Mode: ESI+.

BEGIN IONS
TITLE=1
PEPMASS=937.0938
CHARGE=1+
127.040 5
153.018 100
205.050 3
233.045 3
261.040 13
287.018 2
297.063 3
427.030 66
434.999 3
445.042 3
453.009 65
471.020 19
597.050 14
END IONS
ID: Likely formula C41H28O26 ([M+H]+, ion C41H29O26+). (p = 0.82). Elutes at 3.7 min.
Structure candidates for C41H28O26 [M+H]+, most likely first: O=C(OC1C(O)OC2COC(=O)c3cc4c(c(O)c3-c3c(cc(O)c(O)c3O)C(=O)OC2C1OC(=O)c1cc(O)c(O)c(O)c1)OC(=O)c1cc(O)c(O)c(O)c1O4)c1cc(O)c(O)c(O)c1 (in silico) 11%; other 89%
Peak formulas, by exact mass: m/z 597.050 C27H17O16+; m/z 471.020 C21H11O13+; m/z 427.030 C20H11O11+; m/z 261.040 C13H9O6+; m/z 153.018 C7H5O4+; m/z 127.040 C6H7O3+

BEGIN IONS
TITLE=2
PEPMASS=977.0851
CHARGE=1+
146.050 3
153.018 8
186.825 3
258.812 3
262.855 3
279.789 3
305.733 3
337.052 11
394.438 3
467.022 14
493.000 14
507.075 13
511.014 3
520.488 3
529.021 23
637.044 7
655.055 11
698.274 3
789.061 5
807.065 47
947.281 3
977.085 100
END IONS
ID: Tentatively O=C(OC1OC2COC(=O)c3cc(O)c(O)c(O)c3-c3c(cc(Oc4c(C(=O)O)cc(O)c(O)c4O)c(O)c3O)C(=O)OC2C(OC(=O)c2cc(O)c(O)c(O)c2)C1O)c1cc(O)c(O)c(O)c1 or a related isomer (C41H30O27, [M+Na]+). Class: Tannins. Another ion of the same compound would help confirm this. (p = 0.51). Elutes at 3.7 min.
Peak formulas, by exact mass: m/z 977.085 C41H30NaO27+ (precursor); m/z 807.065 C34H24NaO22+; m/z 655.055 C27H20NaO18+; m/z 637.044 C27H18NaO17+; m/z 467.022 C20H12NaO12+; m/z 153.018 C7H5O4+

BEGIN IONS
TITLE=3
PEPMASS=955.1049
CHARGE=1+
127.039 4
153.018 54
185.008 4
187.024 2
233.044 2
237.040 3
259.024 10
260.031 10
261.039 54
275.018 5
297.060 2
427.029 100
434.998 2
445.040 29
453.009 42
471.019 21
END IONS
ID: Tentatively O=C(OC1OC2COC(=O)c3cc(O)c(O)c(O)c3-c3c(cc(Oc4c(C(=O)O)cc(O)c(O)c4O)c(O)c3O)C(=O)OC2C(OC(=O)c2cc(O)c(O)c(O)c2)C1O)c1cc(O)c(O)c(O)c1 or a related isomer (C41H30O27, [M+H]+). (p = 0.52). Elutes at 3.9 min.
Peak formulas, by exact mass: m/z 471.019 C21H11O13+; m/z 445.040 C20H13O12+; m/z 427.029 C20H11O11+; m/z 275.018 C13H7O7+; m/z 261.039 C13H9O6+; m/z 260.031 C13H8O6+•; m/z 259.024 C13H7O6+; m/z 185.008 C7H5O6+; m/z 153.018 C7H5O4+

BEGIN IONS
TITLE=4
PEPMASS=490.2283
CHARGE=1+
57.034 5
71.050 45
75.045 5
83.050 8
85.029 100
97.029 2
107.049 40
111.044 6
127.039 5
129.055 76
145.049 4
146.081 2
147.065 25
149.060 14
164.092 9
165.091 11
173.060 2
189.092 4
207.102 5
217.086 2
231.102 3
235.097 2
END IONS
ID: Tentatively Eugenol rutinoside, C=CCc1ccc(OC2OC(COC3OC(C)C(O)C(O)C3O)C(O)C(O)C2O)c(OC)c1 or a related isomer (C22H32O11, [M+NH4]+). (p = 0.52). Elutes at 4.0 min.
Structure candidates for C22H32O11 [M+NH4]+, most likely first: Eugenol rutinoside, C=CCc1ccc(OC2OC(COC3OC(C)C(O)C(O)C3O)C(O)C(O)C2O)c(OC)c1 35%; other 65%
Peak formulas, by exact mass: m/z 207.102 C12H15O3+; m/z 165.091 C10H13O2+; m/z 164.092 C6H14NO4+; m/z 149.060 C9H9O2+; m/z 147.065 C6H11O4+; m/z 129.055 C6H9O3+; m/z 127.039 C6H7O3+; m/z 111.044 C6H7O2+; m/z 107.049 C7H7O+; m/z 85.029 C4H5O2+; m/z 83.050 C5H7O+; m/z 75.045 C3H7O2+; m/z 71.050 C4H7O+; m/z 57.034 C3H5O+

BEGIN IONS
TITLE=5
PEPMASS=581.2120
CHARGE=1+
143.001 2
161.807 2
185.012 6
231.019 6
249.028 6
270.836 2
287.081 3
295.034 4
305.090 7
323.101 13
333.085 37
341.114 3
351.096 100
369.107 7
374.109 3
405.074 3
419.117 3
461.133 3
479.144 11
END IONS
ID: Ion formula probably C28H34N2NaO10+. Another ion of the same compound would help confirm this. (p = 0.57). Elutes at 4.2 min.
Peak formulas, by exact mass: m/z 479.144 C23H24N2NaO8+; m/z 369.107 C17H18N2NaO6+; m/z 351.096 C17H16N2NaO5+; m/z 333.085 C17H14N2NaO4+; m/z 323.101 C16H16N2NaO4+; m/z 305.090 C16H14N2NaO3+; m/z 295.034 C13H8N2NaO5+

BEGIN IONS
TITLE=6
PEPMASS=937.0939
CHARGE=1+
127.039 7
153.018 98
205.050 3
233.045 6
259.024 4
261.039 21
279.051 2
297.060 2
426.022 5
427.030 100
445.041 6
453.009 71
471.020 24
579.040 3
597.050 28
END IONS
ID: Likely formula C41H28O26 ([M+H]+, ion C41H29O26+). (p = 0.82). Elutes at 4.2 min.
Structure candidates for C41H28O26 [M+H]+, most likely first: O=C(OC1C(O)OC2COC(=O)c3cc4c(c(O)c3-c3c(cc(O)c(O)c3O)C(=O)OC2C1OC(=O)c1cc(O)c(O)c(O)c1)OC(=O)c1cc(O)c(O)c(O)c1O4)c1cc(O)c(O)c(O)c1 (in silico) 11%; other 89%
Peak formulas, by exact mass: m/z 597.050 C27H17O16+; m/z 471.020 C21H11O13+; m/z 445.041 C20H13O12+; m/z 427.030 C20H11O11+; m/z 261.039 C13H9O6+; m/z 233.045 C12H9O5+; m/z 153.018 C7H5O4+; m/z 127.039 C6H7O3+

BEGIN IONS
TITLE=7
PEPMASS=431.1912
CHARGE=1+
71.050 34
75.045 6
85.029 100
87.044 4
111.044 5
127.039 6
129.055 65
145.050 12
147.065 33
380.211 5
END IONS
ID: Tentatively CC1OC(OC2C(OCCc3ccccc3)OC(CO)C(O)C2O)C(O)C(O)C1O or a related isomer (C20H30O10, [M+H]+). (p = 0.50). Elutes at 4.4 min.
Structure candidates for C20H30O10 [M+H]+, most likely first: CC1OC(OC2C(OCCc3ccccc3)OC(CO)C(O)C2O)C(O)C(O)C1O 6%; 2-Phenylethyl D-rutinoside, CC1OC(OCC2OC(OCCc3ccccc3)C(O)C(O)C2O)C(O)C(O)C1O 4%; other 90%
Peak formulas, by exact mass: m/z 147.065 C6H11O4+; m/z 145.050 C6H9O4+; m/z 129.055 C6H9O3+; m/z 127.039 C6H7O3+; m/z 111.044 C6H7O2+; m/z 87.044 C4H7O2+; m/z 85.029 C4H5O2+; m/z 75.045 C3H7O2+; m/z 71.050 C4H7O+

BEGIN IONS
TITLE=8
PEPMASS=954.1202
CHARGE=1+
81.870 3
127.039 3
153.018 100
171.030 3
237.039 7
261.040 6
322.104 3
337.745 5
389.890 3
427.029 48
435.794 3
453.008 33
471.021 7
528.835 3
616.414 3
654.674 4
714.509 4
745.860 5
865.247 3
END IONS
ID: Ion formula probably C41H32NO26+. (p = 0.79). Elutes at 4.4 min.
Structure candidates for C41H28O26 [M+NH4]+, most likely first: O=C(OC1C(O)OC2COC(=O)c3cc4c(c(O)c3-c3c(cc(O)c(O)c3O)C(=O)OC2C1OC(=O)c1cc(O)c(O)c(O)c1)OC(=O)c1cc(O)c(O)c(O)c1O4)c1cc(O)c(O)c(O)c1 (in silico) 12%; other 88%
Peak formulas, by exact mass: m/z 471.021 C21H11O13+; m/z 427.029 C20H11O11+; m/z 261.040 C13H9O6+; m/z 237.039 C11H9O6+; m/z 153.018 C7H5O4+

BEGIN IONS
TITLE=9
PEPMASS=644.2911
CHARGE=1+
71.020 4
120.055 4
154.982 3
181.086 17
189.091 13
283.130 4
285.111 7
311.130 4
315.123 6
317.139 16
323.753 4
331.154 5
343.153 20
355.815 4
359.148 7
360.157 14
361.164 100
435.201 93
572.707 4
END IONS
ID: Likely formula C30H42O14 ([M+NH4]+, ion C30H46NO14+). (p = 0.97). Elutes at 4.4 min.
Structure candidates for C30H42O14 [M+NH4]+, most likely first: COc1cc(C2Oc3c(OC)cc(CCCO)cc3C2COC2OC(CO)C(O)C(O)C2O)cc(OC)c1OC(CO)CO 34%; other 66%
Peak formulas, by exact mass: m/z 435.201 C23H31O8+; m/z 360.157 C20H24O6+•; m/z 359.148 C20H23O6+; m/z 331.154 C19H23O5+; m/z 317.139 C18H21O5+; m/z 315.123 C18H19O5+; m/z 189.091 C12H13O2+; m/z 181.086 C10H13O3+

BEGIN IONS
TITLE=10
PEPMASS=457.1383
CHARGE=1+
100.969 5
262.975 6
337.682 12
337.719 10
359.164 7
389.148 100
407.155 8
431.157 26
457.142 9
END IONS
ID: Tentative formulas, best first: C21H30ClN2O3S2+ 0.09. Elutes at 4.5 min.

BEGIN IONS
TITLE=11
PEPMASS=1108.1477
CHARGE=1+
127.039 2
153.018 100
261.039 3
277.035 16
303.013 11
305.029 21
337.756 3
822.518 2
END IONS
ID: Likely formula C48H34O30 ([M+NH4]+, ion C48H38NO30+). (p = 0.87). Elutes at 4.5 min.
Peak formulas, by exact mass: m/z 305.029 C14H9O8+; m/z 277.035 C13H9O7+; m/z 153.018 C7H5O4+

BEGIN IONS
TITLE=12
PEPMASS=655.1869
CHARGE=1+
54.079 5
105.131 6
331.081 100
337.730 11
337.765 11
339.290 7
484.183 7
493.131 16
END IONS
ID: Composition C29H35O17+; not identified further. Elutes at 4.5 min.

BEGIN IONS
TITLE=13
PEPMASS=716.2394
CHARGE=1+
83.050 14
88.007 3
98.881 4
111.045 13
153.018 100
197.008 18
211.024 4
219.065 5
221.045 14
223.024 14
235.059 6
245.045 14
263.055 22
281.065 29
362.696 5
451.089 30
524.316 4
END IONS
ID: Ion formula probably C31H42NO18+. (p = 0.65). Elutes at 4.7 min.
Peak formulas, by exact mass: m/z 451.089 C20H19O12+; m/z 281.065 C13H13O7+; m/z 263.055 C13H11O6+; m/z 245.045 C13H9O5+; m/z 223.024 C10H7O6+; m/z 221.045 C11H9O5+; m/z 219.065 C12H11O4+; m/z 197.008 C8H5O6+; m/z 153.018 C7H5O4+; m/z 111.045 C6H7O2+; m/z 83.050 C5H7O+

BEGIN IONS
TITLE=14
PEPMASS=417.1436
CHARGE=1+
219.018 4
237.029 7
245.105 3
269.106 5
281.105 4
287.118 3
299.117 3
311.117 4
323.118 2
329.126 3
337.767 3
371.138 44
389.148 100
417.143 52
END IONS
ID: Precursor loses CO to 389.148, CH2O2 to 371.138. Elutes at 4.7 min.

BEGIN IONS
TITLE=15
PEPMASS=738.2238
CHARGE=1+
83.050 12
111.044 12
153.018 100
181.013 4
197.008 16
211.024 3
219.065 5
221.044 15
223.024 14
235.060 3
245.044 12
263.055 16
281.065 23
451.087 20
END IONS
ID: Tentative formulas, best first: C33H40NO18+ 0.77. Assuming C33H40NO18+: main product ions: 451.087 C20H19O12+, 281.065 C13H13O7+, 263.055 C13H11O6+, 245.044 C13H9O5+, 223.024 C10H7O6+, 221.044 C11H9O5+, 219.065 C12H11O4+, 197.008 C8H5O6+, 153.018 C7H5O4+, 111.044 C6H7O2+, 83.050 C5H7O+. Elutes at 4.8 min.

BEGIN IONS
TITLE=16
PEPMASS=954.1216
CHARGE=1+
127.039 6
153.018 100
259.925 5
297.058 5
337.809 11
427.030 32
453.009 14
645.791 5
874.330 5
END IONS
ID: Ion formula probably C41H32NO26+. (p = 0.79). Elutes at 4.9 min.
Structure candidates for C41H28O26 [M+NH4]+, most likely first: O=C(OC1C(O)OC2COC(=O)c3cc4c(c(O)c3-c3c(cc(O)c(O)c3O)C(=O)OC2C1OC(=O)c1cc(O)c(O)c(O)c1)OC(=O)c1cc(O)c(O)c(O)c1O4)c1cc(O)c(O)c(O)c1 (in silico) 12%; other 88%
Peak formulas, by exact mass: m/z 427.030 C20H11O11+; m/z 153.018 C7H5O4+; m/z 127.039 C6H7O3+

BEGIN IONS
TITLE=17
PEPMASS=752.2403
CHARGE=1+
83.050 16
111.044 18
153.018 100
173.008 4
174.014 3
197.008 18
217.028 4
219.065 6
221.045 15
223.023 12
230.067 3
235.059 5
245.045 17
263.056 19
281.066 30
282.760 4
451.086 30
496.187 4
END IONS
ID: Fragments with one fitting formula: 111.044 C6H7O2+, 83.050 C5H7O+. Elutes at 5.0 min.

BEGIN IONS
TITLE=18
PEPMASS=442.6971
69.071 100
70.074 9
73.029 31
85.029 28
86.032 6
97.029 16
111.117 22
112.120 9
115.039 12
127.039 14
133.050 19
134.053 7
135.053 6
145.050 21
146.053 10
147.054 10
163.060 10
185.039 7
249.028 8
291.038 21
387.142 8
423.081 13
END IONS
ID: Fragments with one fitting formula: 163.060 C6H11O5+, 145.050 C6H9O4+, 133.050 C5H9O4+, 127.039 C6H7O3+, 115.039 C5H7O3+, 111.117 C8H15+, 97.029 C5H5O2+, 85.029 C4H5O2+. Elutes at 5.1 min.

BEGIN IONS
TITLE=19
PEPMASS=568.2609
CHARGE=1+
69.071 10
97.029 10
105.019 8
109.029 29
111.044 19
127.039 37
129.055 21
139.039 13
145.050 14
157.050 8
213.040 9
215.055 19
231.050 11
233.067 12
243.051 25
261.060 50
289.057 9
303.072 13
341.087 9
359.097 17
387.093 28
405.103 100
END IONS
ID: Ion formula probably C24H42NO14+. Another ion of the same compound would help confirm this. (p = 0.54). Elutes at 5.3 min.
Peak formulas, by exact mass: m/z 303.072 C12H15O9+; m/z 261.060 C10H13O8+; m/z 243.051 C10H11O7+; m/z 233.067 C9H13O7+; m/z 231.050 C9H11O7+; m/z 215.055 C9H11O6+; m/z 213.040 C9H9O6+; m/z 157.050 C7H9O4+; m/z 145.050 C6H9O4+; m/z 139.039 C7H7O3+; m/z 129.055 C6H9O3+; m/z 127.039 C6H7O3+; m/z 111.044 C6H7O2+; m/z 109.029 C6H5O2+; m/z 105.019 C3H5O4+; m/z 97.029 C5H5O2+; m/z 69.071 C5H9+

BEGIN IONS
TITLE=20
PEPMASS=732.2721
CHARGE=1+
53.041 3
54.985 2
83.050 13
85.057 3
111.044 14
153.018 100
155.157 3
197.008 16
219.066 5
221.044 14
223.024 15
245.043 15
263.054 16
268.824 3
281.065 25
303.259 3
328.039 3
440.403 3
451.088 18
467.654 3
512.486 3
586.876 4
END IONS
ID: Ion formula probably C32H46NO18+. This scan alone may not settle the call. (p = 0.82). Elutes at 5.3 min.
Peak formulas, by exact mass: m/z 451.088 C20H19O12+; m/z 281.065 C13H13O7+; m/z 263.054 C13H11O6+; m/z 223.024 C10H7O6+; m/z 221.044 C11H9O5+; m/z 219.066 C12H11O4+; m/z 197.008 C8H5O6+; m/z 153.018 C7H5O4+; m/z 111.044 C6H7O2+; m/z 83.050 C5H7O+

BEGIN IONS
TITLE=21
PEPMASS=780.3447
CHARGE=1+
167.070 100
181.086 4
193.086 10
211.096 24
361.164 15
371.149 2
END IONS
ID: Likely formula C38H50O16 ([M+NH4]+, ion C38H54NO16+). (p = 0.83). Elutes at 5.3 min.
Peak formulas, by exact mass: m/z 361.164 C20H25O6+; m/z 211.096 C11H15O4+; m/z 193.086 C11H13O3+; m/z 181.086 C10H13O3+; m/z 167.070 C9H11O3+

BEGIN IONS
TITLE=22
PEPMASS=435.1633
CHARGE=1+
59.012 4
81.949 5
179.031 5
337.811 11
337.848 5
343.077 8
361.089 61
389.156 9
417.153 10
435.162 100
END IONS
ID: Likely formula C20H28O9 ([M+Na]+, ion C20H28NaO9+). Another ion of the same compound would help confirm this. (p = 0.83). Elutes at 5.3 min.
Peak formulas, by exact mass: m/z 435.162 C20H28NaO9+ (precursor); m/z 417.153 C20H26NaO8+ (loss of H2O); m/z 361.089 C16H18NaO8+ (loss of C4H10O); m/z 179.031 C7H8NaO4+; m/z 59.012 C2H3O2+

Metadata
Source: Loropetalum chinense
Mass spectrometer: Orbitrap Fusion
Material: leaf
Setting: botanical garden, adult live plants
Study: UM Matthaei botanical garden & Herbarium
Keywords: Plant peptides
